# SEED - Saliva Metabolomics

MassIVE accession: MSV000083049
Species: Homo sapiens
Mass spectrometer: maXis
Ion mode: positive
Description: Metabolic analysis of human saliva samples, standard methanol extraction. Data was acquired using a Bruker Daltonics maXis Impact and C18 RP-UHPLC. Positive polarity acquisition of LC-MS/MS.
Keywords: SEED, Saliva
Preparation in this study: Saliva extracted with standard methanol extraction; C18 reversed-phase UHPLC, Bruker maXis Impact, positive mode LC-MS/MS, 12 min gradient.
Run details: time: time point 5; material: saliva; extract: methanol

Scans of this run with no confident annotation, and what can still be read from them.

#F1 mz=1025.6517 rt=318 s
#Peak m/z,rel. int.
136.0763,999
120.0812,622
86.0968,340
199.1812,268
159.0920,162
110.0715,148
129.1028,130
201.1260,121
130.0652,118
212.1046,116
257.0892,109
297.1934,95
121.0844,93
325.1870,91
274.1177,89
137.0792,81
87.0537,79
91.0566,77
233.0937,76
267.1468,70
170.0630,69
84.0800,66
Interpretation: Fragments with one fitting formula: 86.0968 C5H12N+, 84.0800 C5H10N+. Often a marker: 86.0968 (leucine or isoleucine immonium); isomers are possible.

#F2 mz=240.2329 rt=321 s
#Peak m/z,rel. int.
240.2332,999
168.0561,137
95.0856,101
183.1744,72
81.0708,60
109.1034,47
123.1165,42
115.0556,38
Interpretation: Tentative composition C15H30NO+. (p = 0.64)

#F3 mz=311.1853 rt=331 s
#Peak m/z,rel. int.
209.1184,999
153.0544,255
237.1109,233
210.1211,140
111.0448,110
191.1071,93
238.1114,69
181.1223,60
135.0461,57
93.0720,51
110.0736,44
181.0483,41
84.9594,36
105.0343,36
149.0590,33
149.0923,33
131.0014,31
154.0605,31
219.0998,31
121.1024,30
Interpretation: C17H27O5+; most likely C17H26O5 as [M+H]+. No structure assigned. (p = 0.89)

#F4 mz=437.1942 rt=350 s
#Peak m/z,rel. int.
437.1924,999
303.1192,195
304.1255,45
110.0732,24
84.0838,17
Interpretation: Tentative composition C24H30NaO6+. A better scan would help confirm this. (p = 0.89).
Chance of each structure for C24H30O6 [M+Na]+: Dimethyldibenzylidene sorbitol, Cc1ccc(C2OC3COC(c4ccc(C)c(C)c4)OC3C(C(O)CO)O2)cc1C 0.20; CCc1ccc(C2OC3COC(c4ccc(CC)cc4)OC3C(C(O)CO)O2)cc1 0.08; other 0.72

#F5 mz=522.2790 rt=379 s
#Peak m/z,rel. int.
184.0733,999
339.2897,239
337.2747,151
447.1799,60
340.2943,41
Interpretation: Tentatively the lipid LPS 18:2 (C24H44NO9P, [M+H]+). A better scan would help confirm this. (p = 0.52)

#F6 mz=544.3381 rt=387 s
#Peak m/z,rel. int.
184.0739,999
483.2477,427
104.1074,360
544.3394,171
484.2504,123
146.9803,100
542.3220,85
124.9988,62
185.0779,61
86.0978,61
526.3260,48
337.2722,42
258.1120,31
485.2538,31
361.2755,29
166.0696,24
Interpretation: Probably LPC 20:4, C28H50NO7P, as [M+H]+. (p = 0.73)

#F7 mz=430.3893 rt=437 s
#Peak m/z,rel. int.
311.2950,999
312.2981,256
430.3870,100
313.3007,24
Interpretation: [M]+ of C25H52NO4; a weak lead is bis(2-hydroxyethyl)-methyl-(2-octadecanoyloxyethyl)azanium, CCCCCCCCCCCCCCCCCC(=O)OCC[N+](C)(CCO)CCO or something close to it. (p = 0.62).
Chance of each structure: bis(2-hydroxyethyl)-methyl-(2-octadecanoyloxyethyl)azanium, CCCCCCCCCCCCCCCCCC(=O)OCC[N+](C)(CCO)CCO as [M]+ 0.62; 2-(2-prop-2-enoxyethoxy)ethyl octadecanoate, C=CCOCCOCCOC(=O)CCCCCCCCCCCCCCCCC as [M+NH4]+ 0.04; 2-[2-[2-(methylamino)ethoxy]ethoxy]ethyl octadecanoate, CCCCCCCCCCCCCCCCCC(=O)OCCOCCOCCNC as [M+H]+ 0.03; other 0.31

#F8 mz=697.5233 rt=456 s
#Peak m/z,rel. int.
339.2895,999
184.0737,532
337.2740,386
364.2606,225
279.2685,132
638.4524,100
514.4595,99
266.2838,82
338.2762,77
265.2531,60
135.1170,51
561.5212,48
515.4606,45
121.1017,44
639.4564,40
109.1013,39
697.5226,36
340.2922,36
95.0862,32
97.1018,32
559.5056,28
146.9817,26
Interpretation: Ion formula C37H75N2NaO6P+; adduct and structure open. (p = 0.92)

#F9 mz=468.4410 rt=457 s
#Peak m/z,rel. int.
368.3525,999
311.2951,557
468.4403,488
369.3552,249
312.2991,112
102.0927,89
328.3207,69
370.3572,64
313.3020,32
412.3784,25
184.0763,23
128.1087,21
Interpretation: Fragments: 368.3525 C23H46NO2+, 328.3207 C20H42NO2+, 311.2951 C20H39O2+, 102.0927 C5H12NO+. [M+H]+ of C29H57NO3; a weak lead is CCCCCCCCCCCCCCCCCC(=O)OCCN1C(C)(C)CC(O)CC1(C)C or something close to it. Likely class: Fatty Acyls. (p = 0.63).
Chance of each structure for C29H57NO3 [M+H]+: CCCCCCCCCCCCCCCCCC(=O)OCCN1C(C)(C)CC(O)CC1(C)C 0.63; other 0.37

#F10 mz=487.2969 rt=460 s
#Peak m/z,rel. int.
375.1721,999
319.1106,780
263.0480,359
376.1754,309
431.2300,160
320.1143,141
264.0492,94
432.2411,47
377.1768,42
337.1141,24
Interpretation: Tentatively CC(C)(C)c1cc2c(c(C(C)(C)C)c1)OP(=O)(O)Oc1c(cc(C(C)(C)C)cc1C(C)(C)C)C2 (C29H43O4P, [M+H]+). Likely class: Organic phosphoric acids and derivatives. (p = 0.52).
Chance of each structure for C29H43O4P [M+H]+: CC(C)(C)c1cc2c(c(C(C)(C)C)c1)OP(=O)(O)Oc1c(cc(C(C)(C)C)cc1C(C)(C)C)C2 0.52; CC(C)(C)c1ccc2c(C(C)(C)C)c1Cc1c(C(C)(C)C)ccc(c1C(C)(C)C)OP(=O)(O)O2 0.04; COP1(=O)Oc2c(cc(C(C)(C)C)cc2C(C)(C)C)-c2cc(C(C)(C)C)cc(C(C)(C)C)c2O1 0.04; CC(C)(C)c1cc2c(c(C(C)(C)C)c1)Cc1c(cc(C(C)(C)C)cc1C(C)(C)C)OP(=O)(O)O2 0.04; other 0.36

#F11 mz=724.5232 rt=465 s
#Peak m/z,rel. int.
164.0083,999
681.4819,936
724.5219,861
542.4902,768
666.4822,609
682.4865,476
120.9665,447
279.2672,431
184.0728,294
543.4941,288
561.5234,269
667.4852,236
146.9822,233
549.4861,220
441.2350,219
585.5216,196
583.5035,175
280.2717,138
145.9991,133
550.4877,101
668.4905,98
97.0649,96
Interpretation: Peaks explained: 682.4865 C36H70NNaO7P+, 681.4819 C37H71NaO7P+, 441.2350 C21H39NaO6P+, 164.0083 C2H8NNaO4P+, 146.9822 C2H5NaO4P+, 97.0649 C6H9O+. Tentative composition C39H76NNaO7P+. Likely class: Glycerophospholipids. (p = 0.65)

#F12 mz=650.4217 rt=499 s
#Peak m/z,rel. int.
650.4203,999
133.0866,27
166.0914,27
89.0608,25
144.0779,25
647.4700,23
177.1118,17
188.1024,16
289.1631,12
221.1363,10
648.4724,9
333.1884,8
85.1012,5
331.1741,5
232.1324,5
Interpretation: Fragments with one fitting formula: 89.0608 C4H9O2+, 85.1012 C6H13+. Often a marker: 89.0608 (polyethylene glycol unit); isomers are possible.

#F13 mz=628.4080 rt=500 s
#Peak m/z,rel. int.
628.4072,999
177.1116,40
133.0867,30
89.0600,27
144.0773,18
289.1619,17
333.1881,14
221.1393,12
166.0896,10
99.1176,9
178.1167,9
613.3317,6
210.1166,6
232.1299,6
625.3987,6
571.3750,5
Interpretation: Fragments with one fitting formula: 99.1176 C7H15+, 89.0600 C4H9O2+. Often a marker: 89.0600 (polyethylene glycol unit); isomers are possible.

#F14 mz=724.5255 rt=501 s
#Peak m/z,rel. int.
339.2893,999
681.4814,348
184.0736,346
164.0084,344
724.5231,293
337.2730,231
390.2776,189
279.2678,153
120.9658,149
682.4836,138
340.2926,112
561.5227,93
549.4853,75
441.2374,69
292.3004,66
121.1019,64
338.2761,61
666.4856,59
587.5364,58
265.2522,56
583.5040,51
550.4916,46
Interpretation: Tentative composition C39H76NNaO7P+. Likely class: Glycerophospholipids. (p = 0.69)

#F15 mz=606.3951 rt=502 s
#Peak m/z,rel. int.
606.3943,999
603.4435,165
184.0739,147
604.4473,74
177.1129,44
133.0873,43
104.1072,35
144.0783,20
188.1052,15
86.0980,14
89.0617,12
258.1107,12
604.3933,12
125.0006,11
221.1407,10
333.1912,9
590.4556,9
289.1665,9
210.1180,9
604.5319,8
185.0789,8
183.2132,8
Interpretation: Fragments with one fitting formula: 104.1072 C5H14NO+, 89.0617 C4H9O2+, 86.0980 C5H12N+. Often a marker: 104.1072 (choline); isomers are possible.

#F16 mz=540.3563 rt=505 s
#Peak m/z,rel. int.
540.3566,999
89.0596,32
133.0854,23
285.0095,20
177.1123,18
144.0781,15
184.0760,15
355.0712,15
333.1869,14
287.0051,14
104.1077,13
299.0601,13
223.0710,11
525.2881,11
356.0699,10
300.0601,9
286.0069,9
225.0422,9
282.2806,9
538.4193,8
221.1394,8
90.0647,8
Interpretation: Fragments with one fitting formula: 104.1077 C5H14NO+, 89.0596 C4H9O2+. Often a marker: 104.1077 (choline), 89.0596 (polyethylene glycol unit); isomers are possible.

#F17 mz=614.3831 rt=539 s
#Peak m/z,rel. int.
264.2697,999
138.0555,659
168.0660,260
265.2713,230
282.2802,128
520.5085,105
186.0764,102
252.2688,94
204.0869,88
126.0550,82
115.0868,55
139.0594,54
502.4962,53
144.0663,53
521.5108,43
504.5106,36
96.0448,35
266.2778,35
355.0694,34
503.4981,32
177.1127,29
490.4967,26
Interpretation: Ranked ion formulas (unconfirmed): C39H52NO5+ (67% of fragment height). Fragments with one fitting formula: 115.0868 C5H11N2O+.

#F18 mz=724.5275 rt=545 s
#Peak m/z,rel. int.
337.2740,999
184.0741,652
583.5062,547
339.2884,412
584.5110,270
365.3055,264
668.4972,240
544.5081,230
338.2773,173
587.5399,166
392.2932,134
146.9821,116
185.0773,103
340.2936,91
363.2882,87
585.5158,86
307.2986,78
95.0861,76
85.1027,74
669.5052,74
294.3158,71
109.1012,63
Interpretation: Tentative composition C41H75NO7P+. Likely class: Glycerophospholipids. A better scan would help confirm this. (p = 0.87)

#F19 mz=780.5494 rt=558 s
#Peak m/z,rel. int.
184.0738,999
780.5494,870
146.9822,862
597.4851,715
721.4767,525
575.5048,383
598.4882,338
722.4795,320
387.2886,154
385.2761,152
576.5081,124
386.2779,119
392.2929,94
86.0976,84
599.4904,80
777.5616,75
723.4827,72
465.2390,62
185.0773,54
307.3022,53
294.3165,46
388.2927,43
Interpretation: Tentative composition C42H80NNaO8P+. A better scan would help confirm this. (p = 0.71)

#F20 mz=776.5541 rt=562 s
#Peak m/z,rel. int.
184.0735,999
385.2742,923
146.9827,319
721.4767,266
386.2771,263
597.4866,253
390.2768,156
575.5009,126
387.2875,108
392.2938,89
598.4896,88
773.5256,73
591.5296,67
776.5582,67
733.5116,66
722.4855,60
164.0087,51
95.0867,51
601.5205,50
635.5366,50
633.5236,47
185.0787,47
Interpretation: Tentative composition C45H79NO7P+. (p = 0.63)

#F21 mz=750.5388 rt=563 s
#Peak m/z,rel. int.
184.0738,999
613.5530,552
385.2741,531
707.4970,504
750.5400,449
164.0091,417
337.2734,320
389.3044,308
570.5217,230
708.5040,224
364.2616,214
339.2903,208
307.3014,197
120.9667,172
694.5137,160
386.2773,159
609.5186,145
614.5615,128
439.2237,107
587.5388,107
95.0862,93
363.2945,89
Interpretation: Tentative composition C41H78NNaO7P+. This ion alone may not settle the call. (p = 0.85)

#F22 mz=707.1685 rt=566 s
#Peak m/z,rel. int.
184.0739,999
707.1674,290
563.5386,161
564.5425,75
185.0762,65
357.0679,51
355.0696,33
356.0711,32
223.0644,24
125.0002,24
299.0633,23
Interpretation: Likely siloxane background ion. A better scan would help confirm this. (p = 0.93)
